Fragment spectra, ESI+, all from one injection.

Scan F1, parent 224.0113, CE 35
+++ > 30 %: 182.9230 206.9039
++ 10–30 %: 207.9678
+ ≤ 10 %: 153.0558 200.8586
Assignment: Reads as inorganic or metal-containing ion. Retention 50.8 min.

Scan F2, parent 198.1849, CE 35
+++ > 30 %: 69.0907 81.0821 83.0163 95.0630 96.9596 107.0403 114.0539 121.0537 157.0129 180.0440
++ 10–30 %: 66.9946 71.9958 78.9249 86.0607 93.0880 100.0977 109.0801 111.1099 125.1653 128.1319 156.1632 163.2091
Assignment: Ion formula probably C12H24NO+. Some main peaks are unassigned, so the spectrum may be mixed. Retention 51.1 min.

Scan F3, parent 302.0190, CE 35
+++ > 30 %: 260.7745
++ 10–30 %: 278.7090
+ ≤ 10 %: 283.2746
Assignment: Reads as inorganic or metal-containing ion. Retention 50.0 min.

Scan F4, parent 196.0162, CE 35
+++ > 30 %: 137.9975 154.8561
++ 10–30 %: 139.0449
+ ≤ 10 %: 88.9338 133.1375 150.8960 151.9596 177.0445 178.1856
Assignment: Reads as inorganic or metal-containing ion. A better scan would help confirm this. The spectrum may be mixed. Retention 49.2 min.

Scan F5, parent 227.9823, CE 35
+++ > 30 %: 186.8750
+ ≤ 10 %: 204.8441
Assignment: Reads as inorganic or metal-containing ion. Retention 51.1 min.

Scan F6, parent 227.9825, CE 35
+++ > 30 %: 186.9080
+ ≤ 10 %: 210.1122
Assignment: Reads as inorganic or metal-containing ion. A better scan would help confirm this. Retention 49.9 min.

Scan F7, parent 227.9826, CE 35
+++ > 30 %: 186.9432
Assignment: Formula candidates: C6H8Cl2NO4+, score 0.23. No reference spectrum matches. Retention 49.0 min.

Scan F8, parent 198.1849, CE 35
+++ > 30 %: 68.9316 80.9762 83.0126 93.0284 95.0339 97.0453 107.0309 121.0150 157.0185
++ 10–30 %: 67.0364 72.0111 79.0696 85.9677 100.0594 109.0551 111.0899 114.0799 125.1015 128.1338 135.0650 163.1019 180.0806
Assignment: Ion formula probably C12H24NO+. Some main peaks are unassigned, so the spectrum may be mixed. Retention 49.8 min.

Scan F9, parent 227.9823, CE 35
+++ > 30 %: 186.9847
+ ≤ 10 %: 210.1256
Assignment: Reads as inorganic or metal-containing ion. A better scan would help confirm this. Retention 49.4 min.

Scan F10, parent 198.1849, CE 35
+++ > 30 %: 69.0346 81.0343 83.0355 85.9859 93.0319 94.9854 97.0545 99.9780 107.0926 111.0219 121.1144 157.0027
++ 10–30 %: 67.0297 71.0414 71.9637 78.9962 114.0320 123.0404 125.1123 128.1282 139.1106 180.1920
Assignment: Ion formula probably C12H24NO+. Some main peaks are unassigned, so the spectrum may be mixed. Retention 51.5 min.

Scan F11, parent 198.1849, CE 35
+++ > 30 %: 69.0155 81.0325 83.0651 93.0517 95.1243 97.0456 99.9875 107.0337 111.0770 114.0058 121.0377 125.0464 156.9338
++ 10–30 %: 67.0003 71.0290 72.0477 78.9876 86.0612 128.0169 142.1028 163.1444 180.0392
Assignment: No confident formula. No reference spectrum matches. The spectrum may be mixed. Retention 50.2 min.

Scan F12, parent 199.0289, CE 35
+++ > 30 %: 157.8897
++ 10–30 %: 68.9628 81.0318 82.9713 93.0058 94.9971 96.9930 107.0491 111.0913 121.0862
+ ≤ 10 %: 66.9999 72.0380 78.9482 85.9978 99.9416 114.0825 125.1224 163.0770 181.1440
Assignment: No confident formula. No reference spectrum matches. Retention 49.6 min.

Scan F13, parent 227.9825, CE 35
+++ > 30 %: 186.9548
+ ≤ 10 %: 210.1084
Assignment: Reads as inorganic or metal-containing ion. Retention 51.5 min.

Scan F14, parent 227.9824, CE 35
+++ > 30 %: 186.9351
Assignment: Reads as inorganic or metal-containing ion. A better scan would help confirm this. The spectrum may be mixed. Retention 49.5 min.

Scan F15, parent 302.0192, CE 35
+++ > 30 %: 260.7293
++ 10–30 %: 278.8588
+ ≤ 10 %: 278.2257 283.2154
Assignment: Reads as inorganic or metal-containing ion. Retention 50.0 min.

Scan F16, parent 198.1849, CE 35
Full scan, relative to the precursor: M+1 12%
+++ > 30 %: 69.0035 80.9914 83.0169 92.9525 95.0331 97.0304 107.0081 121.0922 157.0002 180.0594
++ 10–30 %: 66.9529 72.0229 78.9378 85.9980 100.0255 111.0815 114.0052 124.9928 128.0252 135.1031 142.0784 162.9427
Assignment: Ion formula probably C12H24NO+. Some main peaks are unassigned, so the spectrum may be mixed. Retention 49.0 min.

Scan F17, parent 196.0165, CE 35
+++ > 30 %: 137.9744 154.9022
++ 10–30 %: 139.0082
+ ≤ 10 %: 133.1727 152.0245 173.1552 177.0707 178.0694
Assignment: Reads as inorganic or metal-containing ion. The spectrum may be mixed. Retention 49.1 min.

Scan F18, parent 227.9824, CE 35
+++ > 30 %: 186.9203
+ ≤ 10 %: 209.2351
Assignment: Reads as inorganic or metal-containing ion. A better scan would help confirm this. Retention 49.8 min.

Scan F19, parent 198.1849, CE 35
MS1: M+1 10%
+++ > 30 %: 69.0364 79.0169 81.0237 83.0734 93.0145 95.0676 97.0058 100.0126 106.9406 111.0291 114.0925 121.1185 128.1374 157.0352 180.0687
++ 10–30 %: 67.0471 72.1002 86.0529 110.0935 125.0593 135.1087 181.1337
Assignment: Ion formula probably C12H24NO+. Some main peaks are unassigned, so the spectrum may be mixed. Retention 49.4 min.

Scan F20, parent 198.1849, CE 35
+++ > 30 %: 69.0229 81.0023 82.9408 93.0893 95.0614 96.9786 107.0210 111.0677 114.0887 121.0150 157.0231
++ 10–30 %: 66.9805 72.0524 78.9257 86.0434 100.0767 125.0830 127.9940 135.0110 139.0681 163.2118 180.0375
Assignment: Ion formula probably C12H24NO+. Some main peaks are unassigned, so the spectrum may be mixed. Retention 50.7 min.

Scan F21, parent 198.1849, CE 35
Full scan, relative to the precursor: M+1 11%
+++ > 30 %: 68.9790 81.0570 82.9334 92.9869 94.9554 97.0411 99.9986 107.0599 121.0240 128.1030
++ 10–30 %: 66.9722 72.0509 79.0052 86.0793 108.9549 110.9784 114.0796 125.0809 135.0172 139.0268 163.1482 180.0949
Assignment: Ion formula probably C12H24NO+. Some main peaks are unassigned, so the spectrum may be mixed. Retention 50.3 min.

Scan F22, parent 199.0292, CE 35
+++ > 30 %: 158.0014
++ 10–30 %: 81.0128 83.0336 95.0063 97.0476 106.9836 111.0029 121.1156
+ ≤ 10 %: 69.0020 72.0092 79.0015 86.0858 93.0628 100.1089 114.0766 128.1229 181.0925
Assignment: Formula candidates: C6H7N4O2S+, score 0.08. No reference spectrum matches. Retention 51.3 min.

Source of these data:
MS platform: LTQ-FT (Thermo Fisher Scientific)
This injection: blank injection
Title: LC-MS analysis of parsley
Accession: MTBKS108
